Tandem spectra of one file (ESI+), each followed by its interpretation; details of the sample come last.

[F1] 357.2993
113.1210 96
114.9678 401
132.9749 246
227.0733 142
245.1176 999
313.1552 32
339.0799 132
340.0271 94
The ion is C21H41O4+. This scan alone may not settle the call. Much of the strong signal is not assigned to this ion. Elutes at 84 s.

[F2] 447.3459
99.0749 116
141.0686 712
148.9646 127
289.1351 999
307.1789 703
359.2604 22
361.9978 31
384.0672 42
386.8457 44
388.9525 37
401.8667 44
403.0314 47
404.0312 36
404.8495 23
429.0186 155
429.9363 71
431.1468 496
Ion formula probably C28H47O4+. This scan alone may not settle the call. Much of the strong signal is not assigned to this ion. Elutes at 85 s.

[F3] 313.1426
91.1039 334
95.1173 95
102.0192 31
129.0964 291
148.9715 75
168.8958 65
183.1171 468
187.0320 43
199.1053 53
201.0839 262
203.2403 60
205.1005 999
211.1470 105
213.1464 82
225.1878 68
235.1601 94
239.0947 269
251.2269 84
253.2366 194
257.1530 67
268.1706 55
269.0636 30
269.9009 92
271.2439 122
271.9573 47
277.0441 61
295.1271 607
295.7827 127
Ion formula probably C19H21O4+. Much of the strong signal is not assigned to this ion. Elutes at 50 s.

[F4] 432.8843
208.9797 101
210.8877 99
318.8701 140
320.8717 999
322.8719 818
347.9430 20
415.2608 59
Likely inorganic or metal-containing ion. This scan alone may not settle the call. Elutes at 79 s.

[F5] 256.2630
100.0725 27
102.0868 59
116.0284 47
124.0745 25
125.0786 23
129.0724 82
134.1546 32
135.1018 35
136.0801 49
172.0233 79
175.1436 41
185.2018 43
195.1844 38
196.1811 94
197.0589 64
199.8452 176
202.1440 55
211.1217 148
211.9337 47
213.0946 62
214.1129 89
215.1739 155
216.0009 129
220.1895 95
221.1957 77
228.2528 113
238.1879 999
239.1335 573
Ion formula probably C16H34NO+. This scan alone may not settle the call. Much of the strong signal is not assigned to this ion. Elutes at 77 s.

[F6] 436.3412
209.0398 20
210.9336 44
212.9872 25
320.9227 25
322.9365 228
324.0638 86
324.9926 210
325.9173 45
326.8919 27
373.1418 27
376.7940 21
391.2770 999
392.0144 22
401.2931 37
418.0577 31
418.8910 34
Ion formula probably C26H46NO4+. This scan alone may not settle the call. Much of the strong signal is not assigned to this ion. Elutes at 33 s.

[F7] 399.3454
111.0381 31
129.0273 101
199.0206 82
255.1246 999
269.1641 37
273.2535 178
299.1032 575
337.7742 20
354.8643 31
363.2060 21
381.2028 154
The ion is C24H47O4+. This scan alone may not settle the call. Much of the strong signal is not assigned to this ion. Elutes at 70 s.

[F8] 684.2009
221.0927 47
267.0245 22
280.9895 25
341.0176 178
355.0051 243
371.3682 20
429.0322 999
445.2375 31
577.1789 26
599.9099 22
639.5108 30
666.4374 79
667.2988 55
Likely siloxane background ion. This scan alone may not settle the call. Elutes at 45 s.

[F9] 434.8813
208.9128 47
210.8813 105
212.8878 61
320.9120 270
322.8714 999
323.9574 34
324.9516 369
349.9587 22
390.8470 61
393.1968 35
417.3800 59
Likely inorganic or metal-containing ion. Elutes at 47 s.

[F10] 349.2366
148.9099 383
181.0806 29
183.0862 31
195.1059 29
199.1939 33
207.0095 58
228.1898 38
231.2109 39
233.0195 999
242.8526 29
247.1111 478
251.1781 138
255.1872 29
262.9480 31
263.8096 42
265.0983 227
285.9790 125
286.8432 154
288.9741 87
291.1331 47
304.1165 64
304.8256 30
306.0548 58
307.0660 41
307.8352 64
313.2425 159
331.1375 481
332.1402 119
Ion formula probably C21H33O4+. This scan alone may not settle the call. Much of the strong signal is not assigned to this ion. Elutes at 57 s.

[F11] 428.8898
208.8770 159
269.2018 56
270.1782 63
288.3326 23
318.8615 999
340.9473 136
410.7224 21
The ion is C9H16Cl6O4P+. This scan alone may not settle the call. Elutes at 39 s.

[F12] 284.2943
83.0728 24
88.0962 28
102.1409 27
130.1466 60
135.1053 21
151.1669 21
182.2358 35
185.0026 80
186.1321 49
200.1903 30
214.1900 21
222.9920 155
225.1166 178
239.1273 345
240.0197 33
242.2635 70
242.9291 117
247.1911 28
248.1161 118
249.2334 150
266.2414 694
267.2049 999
Ion formula probably C18H38NO+. Much of the strong signal is not assigned to this ion. Elutes at 76 s.

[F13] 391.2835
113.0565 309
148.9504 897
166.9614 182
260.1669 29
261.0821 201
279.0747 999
Ion formula probably C24H39O4+. This scan alone may not settle the call. Much of the strong signal is not assigned to this ion. Elutes at 73 s.

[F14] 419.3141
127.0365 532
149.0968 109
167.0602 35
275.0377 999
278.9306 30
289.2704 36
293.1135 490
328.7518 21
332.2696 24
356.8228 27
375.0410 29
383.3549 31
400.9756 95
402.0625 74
Ion formula probably C26H43O4+. Much of the strong signal is not assigned to this ion. Elutes at 36 s.

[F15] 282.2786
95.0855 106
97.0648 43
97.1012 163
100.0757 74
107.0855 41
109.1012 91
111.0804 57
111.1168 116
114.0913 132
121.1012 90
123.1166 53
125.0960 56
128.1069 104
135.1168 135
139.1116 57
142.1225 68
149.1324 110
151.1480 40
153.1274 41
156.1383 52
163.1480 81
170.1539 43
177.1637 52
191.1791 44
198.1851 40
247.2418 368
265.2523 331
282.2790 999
A weak lead: FA 18:1 amide, C18H35NO, [M+H]+. Elutes at 73 s.
Fragment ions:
  95.0855: C7H11+ loss of C11H25NO
  97.0648: C6H9O+ loss of C12H27N
  97.1012: C7H13+ loss of C11H23NO
  100.0757: C5H10NO+ loss of C13H26
  107.0855: C8H11+ loss of C10H25NO
  109.1012: C8H13+ loss of C10H23NO
  111.0804: C7H11O+ loss of C11H25N
  111.1168: C8H15+ loss of C10H21NO
  114.0913: C6H12NO+ loss of C12H24
  121.1012: C9H13+ loss of C9H23NO
  123.1166: C9H15+ loss of C9H21NO
  125.0960: C8H13O+ loss of C10H23N
  128.1069: C7H14NO+ loss of C11H22
  135.1168: C10H15+ loss of C8H21NO
  139.1116: C9H15O+ loss of C9H21N
  142.1225: C8H16NO+ loss of C10H20
  149.1324: C11H17+ loss of C7H19NO
  151.1480: C11H19+ loss of C7H17NO
  153.1274: C10H17O+ loss of C8H19N
  156.1383: C9H18NO+ loss of C9H18
  170.1539: C10H20NO+ loss of C8H16
  198.1851: C12H24NO+ loss of C6H12
  247.2418: C18H31+ loss of H2O + NH3
  265.2523: C18H33O+ loss of NH3
  282.2790: precursor

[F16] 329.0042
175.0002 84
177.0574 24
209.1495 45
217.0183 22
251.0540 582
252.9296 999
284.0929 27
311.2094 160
Likely inorganic or metal-containing ion. This scan alone may not settle the call. Elutes at 69 s.

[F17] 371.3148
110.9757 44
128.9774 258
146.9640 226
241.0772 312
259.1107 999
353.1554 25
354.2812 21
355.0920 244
The ion is C22H43O4+. This scan alone may not settle the call. Much of the strong signal is not assigned to this ion. Elutes at 29 s.

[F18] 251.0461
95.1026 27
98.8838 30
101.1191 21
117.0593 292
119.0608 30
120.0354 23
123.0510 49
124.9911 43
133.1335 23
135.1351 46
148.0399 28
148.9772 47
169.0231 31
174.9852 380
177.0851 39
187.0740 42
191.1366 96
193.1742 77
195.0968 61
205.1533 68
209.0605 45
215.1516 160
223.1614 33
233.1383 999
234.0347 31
Likely inorganic or metal-containing ion. This scan alone may not settle the call. Elutes at 65 s.

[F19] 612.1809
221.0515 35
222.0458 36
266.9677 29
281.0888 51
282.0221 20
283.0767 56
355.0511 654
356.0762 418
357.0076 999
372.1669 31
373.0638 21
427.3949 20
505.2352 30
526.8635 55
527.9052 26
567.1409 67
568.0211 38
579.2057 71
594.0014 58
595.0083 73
Likely siloxane background ion. This scan alone may not settle the call. Elutes at 55 s.

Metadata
Organism: Mus musculus
MS platform: LTQ Orbitrap Velos
Strain: C57BL/6J
Time: 6 days
Material: brain cortex
Method: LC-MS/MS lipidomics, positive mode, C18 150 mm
Extract: MPLEx chloroform/methanol, lipid phase
Treatment: West Nile virus E218A mutant
Data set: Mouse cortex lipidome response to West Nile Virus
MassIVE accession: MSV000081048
